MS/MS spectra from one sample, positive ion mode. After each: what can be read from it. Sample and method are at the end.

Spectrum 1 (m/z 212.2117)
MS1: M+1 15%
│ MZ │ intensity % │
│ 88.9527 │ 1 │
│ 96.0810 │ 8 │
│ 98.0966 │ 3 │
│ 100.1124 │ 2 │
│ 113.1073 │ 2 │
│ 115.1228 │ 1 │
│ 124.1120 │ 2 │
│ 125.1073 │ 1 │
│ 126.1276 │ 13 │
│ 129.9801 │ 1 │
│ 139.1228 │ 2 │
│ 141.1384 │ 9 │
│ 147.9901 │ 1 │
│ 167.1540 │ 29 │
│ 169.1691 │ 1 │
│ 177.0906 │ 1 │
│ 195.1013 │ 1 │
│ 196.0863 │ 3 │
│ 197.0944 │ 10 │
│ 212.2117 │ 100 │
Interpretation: Neutral losses: C2H7N to 167.1540. Best ion formula, uncertain: C12H26N3+. This spectrum alone may not be enough to confirm it. RT 0.0 min. Energy setting: 25.

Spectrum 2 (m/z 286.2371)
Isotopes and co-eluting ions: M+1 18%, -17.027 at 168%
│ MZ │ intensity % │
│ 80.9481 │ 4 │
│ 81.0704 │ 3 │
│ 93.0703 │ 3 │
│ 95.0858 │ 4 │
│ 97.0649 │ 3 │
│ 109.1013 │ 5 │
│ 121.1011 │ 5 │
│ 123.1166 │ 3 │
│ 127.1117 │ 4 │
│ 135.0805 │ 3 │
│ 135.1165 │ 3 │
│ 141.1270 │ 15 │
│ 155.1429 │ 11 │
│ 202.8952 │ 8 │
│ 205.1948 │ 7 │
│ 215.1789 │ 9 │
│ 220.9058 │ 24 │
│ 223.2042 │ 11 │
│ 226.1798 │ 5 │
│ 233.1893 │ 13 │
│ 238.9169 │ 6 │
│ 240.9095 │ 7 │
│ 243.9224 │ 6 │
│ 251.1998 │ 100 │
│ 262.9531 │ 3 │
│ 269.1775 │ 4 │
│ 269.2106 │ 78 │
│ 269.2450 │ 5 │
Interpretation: Neutral losses: NH3 to 269.2106, H2O + NH3 to 251.1998. Main product ions: 269.2106 C16H29O3+, 251.1998 C16H27O2+, 233.1893 C16H25O+, 141.1270 C9H17O+. C16H32NO3+; most likely C16H28O3 as [M+NH4]+. No structure assigned. RT 0.1 min. Energy setting: 25.

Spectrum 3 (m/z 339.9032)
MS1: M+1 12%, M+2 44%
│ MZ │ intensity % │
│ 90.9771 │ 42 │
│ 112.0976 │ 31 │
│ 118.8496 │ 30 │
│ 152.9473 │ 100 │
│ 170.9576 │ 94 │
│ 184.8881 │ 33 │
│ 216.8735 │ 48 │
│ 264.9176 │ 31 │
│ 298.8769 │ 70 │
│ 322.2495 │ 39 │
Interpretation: Reads as inorganic or metal-containing ion. RT 0.1 min. Energy setting: 25.

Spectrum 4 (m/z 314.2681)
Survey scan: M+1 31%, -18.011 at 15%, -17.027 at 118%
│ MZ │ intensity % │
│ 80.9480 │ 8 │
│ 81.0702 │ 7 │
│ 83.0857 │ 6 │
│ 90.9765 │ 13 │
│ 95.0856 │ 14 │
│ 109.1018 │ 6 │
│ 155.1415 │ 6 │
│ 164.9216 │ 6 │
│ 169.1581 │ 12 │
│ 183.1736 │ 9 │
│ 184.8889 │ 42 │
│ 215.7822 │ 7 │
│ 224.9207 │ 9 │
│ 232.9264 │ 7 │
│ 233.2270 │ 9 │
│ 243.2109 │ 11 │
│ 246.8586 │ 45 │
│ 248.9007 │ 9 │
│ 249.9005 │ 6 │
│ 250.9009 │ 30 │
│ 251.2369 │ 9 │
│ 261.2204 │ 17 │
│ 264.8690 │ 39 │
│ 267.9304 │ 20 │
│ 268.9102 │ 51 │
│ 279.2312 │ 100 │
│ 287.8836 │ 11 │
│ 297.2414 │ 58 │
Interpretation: Neutral losses: NH3 to 297.2414, H2O + NH3 to 279.2312. C18H36NO3+; most likely C18H32O3 as [M+NH4]+. No structure assigned. RT 0.1 min. Energy setting: 25.

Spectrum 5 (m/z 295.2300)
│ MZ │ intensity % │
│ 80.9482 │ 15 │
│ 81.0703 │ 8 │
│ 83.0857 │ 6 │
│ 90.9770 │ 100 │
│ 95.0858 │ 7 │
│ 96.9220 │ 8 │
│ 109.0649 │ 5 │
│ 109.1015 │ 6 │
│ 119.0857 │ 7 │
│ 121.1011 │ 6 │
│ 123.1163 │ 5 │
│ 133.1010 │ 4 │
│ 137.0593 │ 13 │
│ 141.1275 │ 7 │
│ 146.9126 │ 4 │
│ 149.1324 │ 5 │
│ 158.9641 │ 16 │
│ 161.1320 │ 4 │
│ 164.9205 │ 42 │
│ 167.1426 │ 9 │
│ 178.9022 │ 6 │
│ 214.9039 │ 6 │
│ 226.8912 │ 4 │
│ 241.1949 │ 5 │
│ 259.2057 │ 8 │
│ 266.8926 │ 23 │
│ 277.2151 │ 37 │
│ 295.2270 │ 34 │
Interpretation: By mass alone: 95.0858 C7H11+, 83.0857 C6H11+, 81.0703 C6H9+. No formula scored well. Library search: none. RT 0.1 min. Energy setting: 25.

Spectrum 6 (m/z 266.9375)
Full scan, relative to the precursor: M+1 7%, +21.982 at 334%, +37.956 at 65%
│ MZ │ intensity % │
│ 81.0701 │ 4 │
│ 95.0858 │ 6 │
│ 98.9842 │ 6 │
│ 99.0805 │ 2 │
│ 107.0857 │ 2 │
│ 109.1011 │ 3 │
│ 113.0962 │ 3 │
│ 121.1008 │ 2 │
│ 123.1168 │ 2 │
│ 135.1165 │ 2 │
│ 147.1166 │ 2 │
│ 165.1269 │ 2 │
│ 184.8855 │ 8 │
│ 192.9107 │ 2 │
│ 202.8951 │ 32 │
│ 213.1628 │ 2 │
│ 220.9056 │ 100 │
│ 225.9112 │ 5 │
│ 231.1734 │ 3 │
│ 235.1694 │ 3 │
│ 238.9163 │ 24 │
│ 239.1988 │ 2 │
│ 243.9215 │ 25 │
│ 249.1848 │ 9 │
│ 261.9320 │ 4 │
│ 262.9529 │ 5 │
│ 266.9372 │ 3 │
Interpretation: Reads as inorganic or metal-containing ion. RT 0.1 min. Energy setting: 25.

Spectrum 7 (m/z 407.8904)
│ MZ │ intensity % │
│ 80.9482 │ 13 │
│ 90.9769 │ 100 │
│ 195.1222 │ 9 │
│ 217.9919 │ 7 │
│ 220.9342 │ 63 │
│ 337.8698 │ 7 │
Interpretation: Reads as inorganic or metal-containing ion. RT 0.1 min. Energy setting: 25.

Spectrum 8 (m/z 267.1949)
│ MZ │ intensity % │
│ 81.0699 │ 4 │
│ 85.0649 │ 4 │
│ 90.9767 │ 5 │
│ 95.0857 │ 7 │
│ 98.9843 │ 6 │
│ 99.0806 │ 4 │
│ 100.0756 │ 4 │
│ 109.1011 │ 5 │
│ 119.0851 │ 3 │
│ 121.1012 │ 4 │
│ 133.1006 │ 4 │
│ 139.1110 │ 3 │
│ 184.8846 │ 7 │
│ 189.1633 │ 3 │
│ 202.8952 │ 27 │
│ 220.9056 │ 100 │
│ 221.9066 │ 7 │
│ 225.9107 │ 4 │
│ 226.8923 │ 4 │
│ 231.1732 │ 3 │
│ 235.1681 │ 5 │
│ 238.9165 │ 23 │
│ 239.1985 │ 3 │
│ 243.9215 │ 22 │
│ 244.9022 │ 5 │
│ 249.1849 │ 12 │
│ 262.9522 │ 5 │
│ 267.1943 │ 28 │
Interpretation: Best ion formula, uncertain: C16H27O3+. This spectrum alone may not be enough to confirm it. Some main peaks are unassigned, so the spectrum may be mixed. The spectrum may be mixed. RT 0.1 min. Energy setting: 25.

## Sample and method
Source: Homo sapiens
Mass spectrometer: ABI Sciex 6600 TripleTOF
Genotype: wild type
Strain: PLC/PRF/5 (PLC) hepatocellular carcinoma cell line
Material: Cultured cells
Sample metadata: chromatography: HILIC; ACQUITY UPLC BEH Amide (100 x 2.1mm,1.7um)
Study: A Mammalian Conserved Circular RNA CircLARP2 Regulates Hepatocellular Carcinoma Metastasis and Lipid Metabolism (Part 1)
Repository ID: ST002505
